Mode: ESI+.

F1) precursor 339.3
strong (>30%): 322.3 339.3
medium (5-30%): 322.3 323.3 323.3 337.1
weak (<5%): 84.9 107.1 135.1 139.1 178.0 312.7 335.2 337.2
Best ion formula, uncertain: C21H43N2O+. RT = 256 s

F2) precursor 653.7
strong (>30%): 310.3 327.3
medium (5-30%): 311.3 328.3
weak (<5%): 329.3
Best ion formula, uncertain: C40H85N4O2+. Confidence 0.83. RT = 265 s

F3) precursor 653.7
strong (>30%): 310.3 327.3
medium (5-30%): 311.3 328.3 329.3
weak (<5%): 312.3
Best ion formula, uncertain: C40H85N4O2+. Confidence 0.83. RT = 266 s

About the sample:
Organism or sample type: Pseudomonas
Mass spectrometer: maXis
Preparation in this study: Bacterial cultures extracted with ethyl acetate or methanol; LC-MS on a maXis qTOF.
This injection: extract: methanol
Study: Pseudomonas Isolates HumanLung CF
MassIVE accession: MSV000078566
